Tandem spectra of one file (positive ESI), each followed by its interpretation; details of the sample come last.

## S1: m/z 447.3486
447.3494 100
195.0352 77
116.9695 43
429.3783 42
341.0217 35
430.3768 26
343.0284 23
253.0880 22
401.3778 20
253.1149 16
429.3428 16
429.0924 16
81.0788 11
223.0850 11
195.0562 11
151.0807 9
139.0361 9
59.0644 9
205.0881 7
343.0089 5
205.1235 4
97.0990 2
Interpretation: Best ion formula, uncertain: C28H47O4+. This spectrum alone may not be enough to confirm it. tR 4.1 min.

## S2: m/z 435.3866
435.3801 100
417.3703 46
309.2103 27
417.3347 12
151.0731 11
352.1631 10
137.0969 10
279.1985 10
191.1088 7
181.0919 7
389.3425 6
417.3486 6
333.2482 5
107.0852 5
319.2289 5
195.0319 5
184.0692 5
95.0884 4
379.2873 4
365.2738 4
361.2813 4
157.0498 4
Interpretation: Low-mass fragments fit 137.0969 C9H13O+, 107.0852 C8H11+. tR 4.2 min.

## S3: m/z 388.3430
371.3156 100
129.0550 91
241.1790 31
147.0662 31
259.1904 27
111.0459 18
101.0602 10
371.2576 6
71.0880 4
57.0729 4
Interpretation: [M+NH4]+ of C22H42O4, probably Di(2-ethylhexyl) adipate, CCCCC(CC)COC(=O)CCCCC(=O)OCC(CC)CCCC. Class: Fatty Acyls. Confidence 0.85. tR 4.2 min.
Peak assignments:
101.0602 = C5H9O2+
129.0550 = C6H9O3+
147.0662 = C6H11O4+
259.1904 = C14H27O4+ (*OC(=O)CCCCC(=O)OCC(CC)CCCC)
371.3156 = C22H43O4+
Chance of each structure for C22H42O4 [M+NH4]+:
Di(2-ethylhexyl) adipate, CCCCC(CC)COC(=O)CCCCC(=O)OCC(CC)CCCC: 0.85
Dioctyl adipate, CCCCCCCCOC(=O)CCCCC(=O)OCCCCCCCC: 0.07
other: 0.08

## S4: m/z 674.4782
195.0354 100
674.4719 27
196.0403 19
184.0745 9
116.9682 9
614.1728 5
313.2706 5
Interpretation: Best ion formula, uncertain: C36H69NO8P+. Confidence 0.80. tR 4.1 min.
Peak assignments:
184.0745 = C5H15NO4P+
674.4719 = C36H69NO8P+ (precursor)

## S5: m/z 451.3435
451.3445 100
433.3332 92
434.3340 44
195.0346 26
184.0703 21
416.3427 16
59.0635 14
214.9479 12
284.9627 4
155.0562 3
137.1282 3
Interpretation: Best ion formula, uncertain: C27H47O5+. tR 4.1 min.

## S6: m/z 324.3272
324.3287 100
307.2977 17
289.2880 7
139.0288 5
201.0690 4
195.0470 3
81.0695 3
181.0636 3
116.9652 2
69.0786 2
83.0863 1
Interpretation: Ion formula C21H42NO+; adduct and structure open. Another ion of the same compound would help confirm this. tR 4.1 min.

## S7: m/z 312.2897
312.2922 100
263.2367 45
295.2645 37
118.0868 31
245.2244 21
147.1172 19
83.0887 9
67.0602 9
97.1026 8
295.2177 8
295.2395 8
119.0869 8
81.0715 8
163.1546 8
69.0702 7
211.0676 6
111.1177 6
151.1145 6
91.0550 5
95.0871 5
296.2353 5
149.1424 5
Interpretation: Best ion formula, uncertain: C19H38NO2+. Confidence 0.90. tR 4.1 min.
Peak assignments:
69.0702 = C5H9+
91.0550 = C7H7+
111.1177 = C8H15+
118.0868 = C5H12NO2+
147.1172 = C11H15+
263.2367 = C18H31O+
295.2645 = C19H35O2+
312.2922 = C19H38NO2+ (precursor)

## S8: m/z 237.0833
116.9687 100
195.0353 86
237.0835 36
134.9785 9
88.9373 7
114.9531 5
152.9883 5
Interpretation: Probably not a sample metabolite as such: calcium adduct ion, CaC8H21O3S+. Confidence 0.93. tR 4.2 min.

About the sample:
Sample origin: Rattus norvegicus
Study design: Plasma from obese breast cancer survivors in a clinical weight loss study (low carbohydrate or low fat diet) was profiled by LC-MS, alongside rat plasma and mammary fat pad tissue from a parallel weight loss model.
Run details: material: mammary gland fat pad; method: QTOF positive mode
Dataset: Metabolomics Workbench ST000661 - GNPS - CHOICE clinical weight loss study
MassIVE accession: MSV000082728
